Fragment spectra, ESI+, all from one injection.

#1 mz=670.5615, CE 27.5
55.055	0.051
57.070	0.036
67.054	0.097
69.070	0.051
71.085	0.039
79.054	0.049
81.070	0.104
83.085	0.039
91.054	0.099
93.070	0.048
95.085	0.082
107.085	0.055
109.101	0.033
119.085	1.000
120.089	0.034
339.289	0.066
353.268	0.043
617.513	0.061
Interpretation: Ion formula probably C39H76NO7+. The call may need more than this one scan.

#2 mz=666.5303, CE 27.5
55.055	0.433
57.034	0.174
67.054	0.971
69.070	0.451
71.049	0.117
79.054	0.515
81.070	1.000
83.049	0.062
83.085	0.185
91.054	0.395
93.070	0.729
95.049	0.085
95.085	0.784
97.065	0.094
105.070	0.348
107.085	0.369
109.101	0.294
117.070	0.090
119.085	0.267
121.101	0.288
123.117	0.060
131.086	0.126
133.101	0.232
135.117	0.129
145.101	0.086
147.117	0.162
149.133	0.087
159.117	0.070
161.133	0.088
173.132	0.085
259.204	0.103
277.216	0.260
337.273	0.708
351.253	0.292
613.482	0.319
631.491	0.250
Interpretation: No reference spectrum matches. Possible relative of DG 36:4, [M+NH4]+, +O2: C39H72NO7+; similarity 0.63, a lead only. Candidate ion formulas, none certain: C39H72NO7+ 0.89. Neutral losses: H2O + NH3 to 631.491. Small ions: 95.085 C7H11+, 93.070 C7H9+, 91.054 C7H7+, 81.070 C6H9+, 79.054 C6H7+, 69.070 C5H9+, 67.054 C5H7+, 55.055 C4H7+. Commonly read as 91.054 (benzyl or tropylium), though other structures fit.

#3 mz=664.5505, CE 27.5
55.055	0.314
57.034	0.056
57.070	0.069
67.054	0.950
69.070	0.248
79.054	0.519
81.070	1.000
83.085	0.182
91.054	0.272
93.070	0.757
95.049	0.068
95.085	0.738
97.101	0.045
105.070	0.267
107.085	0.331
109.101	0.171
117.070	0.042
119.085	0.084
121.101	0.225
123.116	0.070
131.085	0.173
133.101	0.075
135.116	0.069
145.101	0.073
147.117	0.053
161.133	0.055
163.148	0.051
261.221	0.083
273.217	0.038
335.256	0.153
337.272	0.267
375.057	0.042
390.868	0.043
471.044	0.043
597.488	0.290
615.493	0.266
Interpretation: Ion formula probably C40H74NO6+.

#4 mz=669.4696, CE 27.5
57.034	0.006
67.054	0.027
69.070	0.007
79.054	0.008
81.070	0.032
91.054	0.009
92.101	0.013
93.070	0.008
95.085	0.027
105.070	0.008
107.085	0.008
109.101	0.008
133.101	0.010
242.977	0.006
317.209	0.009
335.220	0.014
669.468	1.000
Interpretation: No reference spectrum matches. Candidate ion formulas, none certain: C39H66NaO7+ 0.56; C36H65N2O9+ 0.16. The first would be C39H66O7 as [M+Na]+. If C39H66NaO7+: fragments: 95.085 C7H11+, 81.070 C6H9+, 67.054 C5H7+.

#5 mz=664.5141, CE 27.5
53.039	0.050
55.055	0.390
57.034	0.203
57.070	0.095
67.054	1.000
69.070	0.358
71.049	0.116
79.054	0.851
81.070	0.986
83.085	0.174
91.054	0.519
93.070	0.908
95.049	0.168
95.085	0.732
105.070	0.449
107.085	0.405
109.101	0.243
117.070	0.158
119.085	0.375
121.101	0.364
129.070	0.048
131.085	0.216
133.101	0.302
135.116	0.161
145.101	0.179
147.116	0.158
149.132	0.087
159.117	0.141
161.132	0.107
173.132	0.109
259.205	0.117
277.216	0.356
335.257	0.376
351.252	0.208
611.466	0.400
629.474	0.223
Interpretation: Ion formula probably C39H70NO7+.

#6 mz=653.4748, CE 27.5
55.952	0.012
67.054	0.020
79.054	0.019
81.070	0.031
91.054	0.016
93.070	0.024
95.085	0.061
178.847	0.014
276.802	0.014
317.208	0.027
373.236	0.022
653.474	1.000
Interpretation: Ion formula probably C39H66NaO6+.

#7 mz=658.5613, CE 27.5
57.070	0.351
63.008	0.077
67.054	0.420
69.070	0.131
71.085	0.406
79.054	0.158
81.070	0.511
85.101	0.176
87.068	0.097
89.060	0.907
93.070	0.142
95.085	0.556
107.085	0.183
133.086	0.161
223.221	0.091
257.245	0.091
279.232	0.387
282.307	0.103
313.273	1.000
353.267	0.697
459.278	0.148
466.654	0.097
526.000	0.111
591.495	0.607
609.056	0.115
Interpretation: Assigned ions: 353.267 C21H37O4+, 313.273 C19H37O3+, 95.085 C7H11+. Ion formula probably C38H76NO7+.

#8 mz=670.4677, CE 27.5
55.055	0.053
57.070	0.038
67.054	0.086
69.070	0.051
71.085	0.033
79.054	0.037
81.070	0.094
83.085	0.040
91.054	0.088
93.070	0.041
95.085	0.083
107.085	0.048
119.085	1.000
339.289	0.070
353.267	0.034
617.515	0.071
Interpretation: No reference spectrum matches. Candidate ion formulas, none certain: C40H64NO7+ 0.87. Small ions: 119.085 C9H11+, 95.085 C7H11+, 91.054 C7H7+, 81.070 C6H9+, 69.070 C5H9+, 67.054 C5H7+, 55.055 C4H7+.

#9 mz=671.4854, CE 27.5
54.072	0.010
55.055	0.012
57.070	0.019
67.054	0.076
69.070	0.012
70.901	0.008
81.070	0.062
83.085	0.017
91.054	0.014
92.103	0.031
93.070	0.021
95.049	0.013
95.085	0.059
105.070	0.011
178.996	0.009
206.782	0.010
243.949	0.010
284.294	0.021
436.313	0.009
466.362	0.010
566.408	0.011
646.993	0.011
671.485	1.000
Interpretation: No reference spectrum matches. Candidate ion formulas, none certain: C39H68NaO7+ 0.17. Small ions: 95.085 C7H11+, 95.049 C6H7O+, 93.070 C7H9+, 91.054 C7H7+, 83.085 C6H11+, 81.070 C6H9+, 67.054 C5H7+, 57.070 C4H9+. Commonly read as 91.054 (benzyl or tropylium), though other structures fit.

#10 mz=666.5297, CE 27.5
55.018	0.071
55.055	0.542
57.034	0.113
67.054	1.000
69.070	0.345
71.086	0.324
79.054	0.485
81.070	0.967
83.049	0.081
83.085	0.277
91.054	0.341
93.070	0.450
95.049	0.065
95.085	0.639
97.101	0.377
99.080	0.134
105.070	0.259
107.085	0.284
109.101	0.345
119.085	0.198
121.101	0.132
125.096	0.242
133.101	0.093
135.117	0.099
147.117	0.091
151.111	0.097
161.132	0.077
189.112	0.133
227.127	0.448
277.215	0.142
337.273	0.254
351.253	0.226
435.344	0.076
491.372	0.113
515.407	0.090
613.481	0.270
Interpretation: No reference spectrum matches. Candidate ion formulas, none certain: C39H72NO7+ 0.89. Small ions: 97.101 C7H13+, 95.085 C7H11+, 93.070 C7H9+, 81.070 C6H9+, 79.054 C6H7+, 69.070 C5H9+, 67.054 C5H7+, 55.055 C4H7+.

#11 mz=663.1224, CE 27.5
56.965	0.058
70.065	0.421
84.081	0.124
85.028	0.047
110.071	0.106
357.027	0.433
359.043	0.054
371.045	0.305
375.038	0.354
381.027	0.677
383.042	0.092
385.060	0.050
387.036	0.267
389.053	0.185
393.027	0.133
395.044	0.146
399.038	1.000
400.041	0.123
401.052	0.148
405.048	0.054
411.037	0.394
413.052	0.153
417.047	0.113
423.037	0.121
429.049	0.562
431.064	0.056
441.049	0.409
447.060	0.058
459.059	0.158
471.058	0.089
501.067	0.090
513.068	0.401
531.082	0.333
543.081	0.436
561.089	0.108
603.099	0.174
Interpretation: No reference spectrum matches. Formula: undetermined. Small ions: 110.071 C5H8N3+, 84.081 C5H10N+, 70.065 C4H8N+. Commonly read as 70.065 (proline immonium), though other structures fit.

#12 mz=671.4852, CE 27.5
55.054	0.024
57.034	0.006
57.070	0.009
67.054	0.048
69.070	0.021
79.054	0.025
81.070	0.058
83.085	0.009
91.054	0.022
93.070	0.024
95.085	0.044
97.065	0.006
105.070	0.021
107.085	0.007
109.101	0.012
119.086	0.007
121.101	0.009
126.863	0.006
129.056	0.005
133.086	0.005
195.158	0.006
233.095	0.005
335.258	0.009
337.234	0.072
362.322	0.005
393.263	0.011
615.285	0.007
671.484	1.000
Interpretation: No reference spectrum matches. Candidate ion formulas, none certain: C36H67N2O9+ 0.13. Small ions: 95.085 C7H11+, 93.070 C7H9+, 91.054 C7H7+, 81.070 C6H9+, 79.054 C6H7+, 69.070 C5H9+, 67.054 C5H7+, 55.054 C4H7+. Commonly read as 91.054 (benzyl or tropylium), though other structures fit.

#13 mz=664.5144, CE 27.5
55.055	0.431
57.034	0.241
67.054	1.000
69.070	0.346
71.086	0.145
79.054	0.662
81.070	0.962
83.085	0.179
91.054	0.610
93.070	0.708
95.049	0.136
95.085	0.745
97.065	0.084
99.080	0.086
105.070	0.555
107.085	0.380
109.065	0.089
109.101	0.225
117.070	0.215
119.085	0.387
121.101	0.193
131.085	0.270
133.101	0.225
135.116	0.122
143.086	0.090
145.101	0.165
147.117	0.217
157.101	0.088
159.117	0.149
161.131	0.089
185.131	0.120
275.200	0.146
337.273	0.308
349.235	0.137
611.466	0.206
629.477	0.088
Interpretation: Fragments: 95.085 C7H11+, 93.070 C7H9+, 91.054 C7H7+, 81.070 C6H9+, 79.054 C6H7+, 67.054 C5H7+. Ion formula probably C39H70NO7+.

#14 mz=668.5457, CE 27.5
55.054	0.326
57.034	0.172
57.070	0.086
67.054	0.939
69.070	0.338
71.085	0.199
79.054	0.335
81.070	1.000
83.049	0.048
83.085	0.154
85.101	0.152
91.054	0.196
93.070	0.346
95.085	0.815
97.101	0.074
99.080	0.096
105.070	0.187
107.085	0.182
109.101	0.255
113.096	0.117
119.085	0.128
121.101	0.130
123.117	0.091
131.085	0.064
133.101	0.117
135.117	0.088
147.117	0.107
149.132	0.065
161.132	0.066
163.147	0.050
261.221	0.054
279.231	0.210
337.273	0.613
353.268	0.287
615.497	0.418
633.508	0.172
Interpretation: Ion formula probably C39H74NO7+.

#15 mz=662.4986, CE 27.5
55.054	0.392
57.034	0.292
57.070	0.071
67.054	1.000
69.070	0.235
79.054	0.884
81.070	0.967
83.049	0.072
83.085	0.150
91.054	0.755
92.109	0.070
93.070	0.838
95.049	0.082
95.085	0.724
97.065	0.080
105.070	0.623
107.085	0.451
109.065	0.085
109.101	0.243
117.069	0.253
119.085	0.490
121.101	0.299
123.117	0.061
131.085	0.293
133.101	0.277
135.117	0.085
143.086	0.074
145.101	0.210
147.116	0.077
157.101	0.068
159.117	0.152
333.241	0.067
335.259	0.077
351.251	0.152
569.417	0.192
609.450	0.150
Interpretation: Peaks explained: 95.085 C7H11+, 93.070 C7H9+, 91.054 C7H7+, 81.070 C6H9+, 79.054 C6H7+, 67.054 C5H7+. Ion formula probably C39H68NO7+.

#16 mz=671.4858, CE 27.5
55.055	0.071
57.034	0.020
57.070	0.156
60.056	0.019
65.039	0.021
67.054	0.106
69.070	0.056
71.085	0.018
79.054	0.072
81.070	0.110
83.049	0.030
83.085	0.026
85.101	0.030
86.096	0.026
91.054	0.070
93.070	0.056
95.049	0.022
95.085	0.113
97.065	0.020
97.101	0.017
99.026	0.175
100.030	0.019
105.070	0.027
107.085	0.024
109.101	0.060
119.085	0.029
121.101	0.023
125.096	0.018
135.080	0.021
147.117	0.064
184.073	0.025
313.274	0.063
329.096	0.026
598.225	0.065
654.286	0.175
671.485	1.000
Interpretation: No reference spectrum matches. Formula: undetermined. Small ions: 147.117 C11H15+, 95.085 C7H11+, 91.054 C7H7+, 81.070 C6H9+, 79.054 C6H7+, 67.054 C5H7+, 57.070 C4H9+, 55.055 C4H7+. Commonly read as 91.054 (benzyl or tropylium), though other structures fit.

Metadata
Organism listed for the study: Triticum aestivum
MS platform: Q Exactive
Title: Reference metabolome of Triticum aestivum, several tissues, redundant spectra removed
